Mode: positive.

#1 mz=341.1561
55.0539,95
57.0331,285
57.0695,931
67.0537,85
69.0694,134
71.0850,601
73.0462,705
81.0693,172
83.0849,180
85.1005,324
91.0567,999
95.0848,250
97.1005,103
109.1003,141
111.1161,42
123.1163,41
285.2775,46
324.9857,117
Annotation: Best ion formula, uncertain: C15H26NaO7+. This spectrum alone may not be enough to confirm it. Confidence 0.69. Observed at 710 s.
Peak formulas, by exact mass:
123.1163 C9H15+
111.1161 C8H15+
109.1003 C8H13+
97.1005 C7H13+
95.0848 C7H11+
85.1005 C6H13+
83.0849 C6H11+
81.0693 C6H9+
71.0850 C5H11+
69.0694 C5H9+
67.0537 C5H7+
57.0695 C4H9+
57.0331 C3H5O+
55.0539 C4H7+

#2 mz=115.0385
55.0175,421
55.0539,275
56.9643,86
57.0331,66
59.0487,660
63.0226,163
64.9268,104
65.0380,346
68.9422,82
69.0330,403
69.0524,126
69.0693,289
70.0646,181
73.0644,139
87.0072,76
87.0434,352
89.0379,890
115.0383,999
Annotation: Neutral losses: CO to 87.0434, CH2O2 to 69.0330, C2H4O2 to 55.0175. Low-mass fragments fit 87.0434 C4H7O2+, 87.0072 C3H3O3+, 69.0330 C4H5O+, 65.0380 C5H5+, 63.0226 C5H3+, 59.0487 C3H7O+, 57.0331 C3H5O+, 55.0539 C4H7+, 55.0175 C3H3O+. Observed at 710 s.

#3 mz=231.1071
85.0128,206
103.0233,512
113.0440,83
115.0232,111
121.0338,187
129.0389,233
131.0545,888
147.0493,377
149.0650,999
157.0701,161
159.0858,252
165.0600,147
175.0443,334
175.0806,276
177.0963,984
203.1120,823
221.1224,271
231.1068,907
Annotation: Neutral losses: CO to 203.1120, C4H8 to 175.0443. Observed at 711 s.

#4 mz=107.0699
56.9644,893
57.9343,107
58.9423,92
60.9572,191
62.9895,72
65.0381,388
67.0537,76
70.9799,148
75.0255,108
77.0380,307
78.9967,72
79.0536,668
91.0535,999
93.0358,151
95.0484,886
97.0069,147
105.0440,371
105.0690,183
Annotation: Best ion formula, uncertain: C4H11O3+. This spectrum alone may not be enough to confirm it. Some main peaks are unassigned, so the spectrum may be mixed. Observed at 711 s.

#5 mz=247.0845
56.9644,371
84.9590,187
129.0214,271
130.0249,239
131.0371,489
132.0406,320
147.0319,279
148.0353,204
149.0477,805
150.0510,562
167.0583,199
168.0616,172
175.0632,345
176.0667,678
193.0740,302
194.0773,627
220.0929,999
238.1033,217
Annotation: Reads as calcium adduct ion (CaC9H19O5+). This scan alone may not settle the call. Confidence 0.94. Observed at 711 s.

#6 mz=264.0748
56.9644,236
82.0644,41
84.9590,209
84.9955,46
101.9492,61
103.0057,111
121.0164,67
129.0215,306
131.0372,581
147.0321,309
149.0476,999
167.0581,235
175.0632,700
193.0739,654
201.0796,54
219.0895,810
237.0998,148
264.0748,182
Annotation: Reads as calcium adduct ion (CaC8H18NO6+). Confidence 0.67. Observed at 711 s.

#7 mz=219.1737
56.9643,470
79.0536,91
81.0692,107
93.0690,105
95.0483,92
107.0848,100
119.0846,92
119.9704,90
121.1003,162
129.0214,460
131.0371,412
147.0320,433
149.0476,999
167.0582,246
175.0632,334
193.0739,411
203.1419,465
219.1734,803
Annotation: Best ion formula, uncertain: C15H23O+. Some main peaks are unassigned, so the spectrum may be mixed. Observed at 711 s.

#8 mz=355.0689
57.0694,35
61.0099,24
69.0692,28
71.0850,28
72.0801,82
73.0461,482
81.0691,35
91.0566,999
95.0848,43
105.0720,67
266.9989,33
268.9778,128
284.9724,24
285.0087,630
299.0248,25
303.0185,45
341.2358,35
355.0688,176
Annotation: Reads as siloxane background ion. Confidence 0.95. Observed at 712 s.

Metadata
Source: Homo sapiens
Instrument: Orbitrap Fusion Lumos
Material: plasma (NIST RM 8231 suite)
Group: suite 1 material C
Method: C18 HSS T3, positive mode
Extract: cold ethanol protein precipitation
Dataset: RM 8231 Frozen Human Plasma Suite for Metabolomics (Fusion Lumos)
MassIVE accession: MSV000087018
